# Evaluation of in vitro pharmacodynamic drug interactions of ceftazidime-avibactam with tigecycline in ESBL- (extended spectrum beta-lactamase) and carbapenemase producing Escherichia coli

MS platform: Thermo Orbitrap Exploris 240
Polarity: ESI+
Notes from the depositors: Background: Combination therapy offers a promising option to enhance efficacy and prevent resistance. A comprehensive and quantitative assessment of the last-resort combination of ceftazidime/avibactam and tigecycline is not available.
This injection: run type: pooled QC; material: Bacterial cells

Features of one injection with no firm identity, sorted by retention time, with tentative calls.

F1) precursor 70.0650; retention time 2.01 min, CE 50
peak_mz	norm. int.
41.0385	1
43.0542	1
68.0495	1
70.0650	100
Composition C4H8N+; not identified further.
Fragment ions: 41.0385 C3H5+; 43.0542 C3H7+; 70.0650 C4H8N+ (precursor)

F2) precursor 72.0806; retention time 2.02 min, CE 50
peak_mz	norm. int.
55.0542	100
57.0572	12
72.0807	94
Composition C4H10N+; not identified further. Possibly formed in the source.
Fragment ions: 55.0542 C4H7+; 72.0807 C4H10N+ (precursor)

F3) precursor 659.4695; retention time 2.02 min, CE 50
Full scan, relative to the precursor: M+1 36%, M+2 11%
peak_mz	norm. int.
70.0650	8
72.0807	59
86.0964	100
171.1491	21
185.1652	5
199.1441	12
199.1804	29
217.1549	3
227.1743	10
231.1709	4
Best ion formula, uncertain: C32H63N6O8+.
Structure candidates for C16H31N3O4 [2M+H]+, most likely first: 0.18 Val-Leu-Val, CC(C)CC(NC(=O)C(N)C(C)C)C(=O)NC(C(=O)O)C(C)C; 0.08 Val-Val-Ile, CCC(C)C(NC(=O)C(NC(=O)C(N)C(C)C)C(C)C)C(=O)O; 0.05 Val-Ile-Val, CCC(C)C(NC(=O)C(N)C(C)C)C(=O)NC(C(=O)O)C(C)C; 0.04 Val-Val-Leu, CC(C)CC(NC(=O)C(NC(=O)C(N)C(C)C)C(C)C)C(=O)O; 0.65 none of these
Fragment ions: 70.0650 C4H8N+; 72.0807 C4H10N+; 86.0964 C5H12N+; 171.1491 C9H19N2O+; 185.1652 C10H21N2O+; 199.1441 C10H19N2O2+; 199.1804 C11H23N2O+; 231.1709 C11H23N2O3+

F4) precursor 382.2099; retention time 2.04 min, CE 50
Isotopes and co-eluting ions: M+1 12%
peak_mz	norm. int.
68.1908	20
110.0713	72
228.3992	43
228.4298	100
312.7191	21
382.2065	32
Composition C17H33KN3O4+; not identified further. Another ion of the same compound would help confirm this. Some main peaks are unassigned, so the spectrum may be mixed.

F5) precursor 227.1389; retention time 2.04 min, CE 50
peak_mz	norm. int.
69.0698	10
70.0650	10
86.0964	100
Ion C11H19N2O3+, likely [M+H]+ of C11H18N2O3; structure open. Likely class: Carboxylic acids and derivatives. The spectrum may be mixed.
Structure candidates for C11H18N2O3 [M+H]+, most likely first: 0.10 CC(C)CC1N=C(O)C2CCC(O)N2C1=O; 0.90 none of these
Fragment ions: 69.0698 C5H9+; 70.0650 C4H8N+; 86.0964 C5H12N+

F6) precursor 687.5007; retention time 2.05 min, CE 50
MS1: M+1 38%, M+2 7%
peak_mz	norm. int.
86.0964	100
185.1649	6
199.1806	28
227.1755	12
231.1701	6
Best ion formula, uncertain: C34H67N6O8+.
Structure candidates for C17H33N3O4 [2M+H]+, most likely first: 0.10 Leu-Leu-Val, CC(C)CC(N)C(=O)NC(CC(C)C)C(=O)NC(C(=O)O)C(C)C; 0.03 Leu-Ile-Val, CCC(C)C(NC(=O)C(N)CC(C)C)C(=O)NC(C(=O)O)C(C)C; 0.03 Ile-Leu-Val, CCC(C)C(N)C(=O)NC(CC(C)C)C(=O)NC(C(=O)O)C(C)C; 0.84 none of these
Fragment ions: 86.0964 C5H12N+; 185.1649 C10H21N2O+; 199.1806 C11H23N2O+; 227.1755 C12H23N2O2+; 231.1701 C11H23N2O3+

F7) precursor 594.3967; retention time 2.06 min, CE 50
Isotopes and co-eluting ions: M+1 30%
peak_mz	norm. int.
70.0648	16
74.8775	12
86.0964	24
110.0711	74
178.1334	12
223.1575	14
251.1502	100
Best ion formula, uncertain: C29H52N7O6+.
Fragment ions: 70.0648 C4H8N+; 86.0964 C5H12N+; 110.0711 C5H8N3+; 178.1334 C10H16N3+; 223.1575 C13H21NO2+•; 251.1502 C12H19N4O2+

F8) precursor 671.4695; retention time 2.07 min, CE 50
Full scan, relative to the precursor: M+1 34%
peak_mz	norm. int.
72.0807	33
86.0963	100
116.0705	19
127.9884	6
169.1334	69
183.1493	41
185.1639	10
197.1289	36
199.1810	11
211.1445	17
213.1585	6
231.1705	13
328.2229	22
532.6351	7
Small ions: 169.1334 C9H17N2O+, 116.0705 C5H10NO2+, 86.0963 C5H12N+, 72.0807 C4H10N+. Possible markers: 86.0963 (leucine or isoleucine immonium). Candidate ion formulas, none certain: C33H63N6O8+ (85% of fragment height).

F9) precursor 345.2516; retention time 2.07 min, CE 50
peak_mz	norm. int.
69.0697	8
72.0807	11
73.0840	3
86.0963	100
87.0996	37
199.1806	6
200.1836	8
Small ions: 86.0963 C5H12N+, 72.0807 C4H10N+, 69.0697 C5H9+. Possible markers: 86.0963 (leucine or isoleucine immonium). The spectrum may be mixed.

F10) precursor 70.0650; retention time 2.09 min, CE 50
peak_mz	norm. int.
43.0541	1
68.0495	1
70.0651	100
Composition C4H8N+; not identified further.
Fragment ions: 43.0541 C3H7+; 70.0651 C4H8N+ (precursor)

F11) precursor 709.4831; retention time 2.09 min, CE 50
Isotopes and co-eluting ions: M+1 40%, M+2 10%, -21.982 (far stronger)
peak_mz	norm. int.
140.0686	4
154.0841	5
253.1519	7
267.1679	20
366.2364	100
Best ion formula, uncertain: C34H66N6NaO8+.
Fragment ions: 140.0686 C5H11NNaO2+; 154.0841 C6H13NNaO2+; 253.1519 C11H22N2NaO3+; 267.1679 C12H24N2NaO3+; 366.2364 C17H33N3NaO4+

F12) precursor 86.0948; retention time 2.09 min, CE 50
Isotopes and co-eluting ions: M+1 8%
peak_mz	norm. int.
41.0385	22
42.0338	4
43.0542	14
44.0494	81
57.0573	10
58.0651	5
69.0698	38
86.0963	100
Ion C5H12N+, likely [M+H]+ of C5H11N; structure open.
Structure candidates for C5H11N [M+H]+, most likely first: 0.11 Piperidine, C1CCNCC1; 0.89 none of these
Fragment ions: 41.0385 C3H5+; 42.0338 C2H4N+; 43.0542 C3H7+; 44.0494 C2H6N+; 58.0651 C3H8N+; 69.0698 C5H9+; 86.0963 C5H12N+ (precursor)

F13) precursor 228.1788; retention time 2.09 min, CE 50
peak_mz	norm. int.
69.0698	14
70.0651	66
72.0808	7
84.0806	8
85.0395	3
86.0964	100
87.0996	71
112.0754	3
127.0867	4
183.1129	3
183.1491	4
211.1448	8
Composition C12H23N2O2+; not identified further. The selected precursor is its M+1 isotope peak.

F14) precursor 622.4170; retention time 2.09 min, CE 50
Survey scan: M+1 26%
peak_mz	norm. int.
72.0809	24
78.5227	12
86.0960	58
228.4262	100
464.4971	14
Best ion formula, uncertain: C32H56N5O7+. A better scan would help confirm this. Some main peaks are unassigned, so the spectrum may be mixed.

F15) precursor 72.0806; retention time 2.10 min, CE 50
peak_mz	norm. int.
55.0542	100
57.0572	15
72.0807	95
Composition C4H10N+; not identified further. Possibly formed in the source.
Fragment ions: 55.0542 C4H7+; 72.0807 C4H10N+ (precursor)
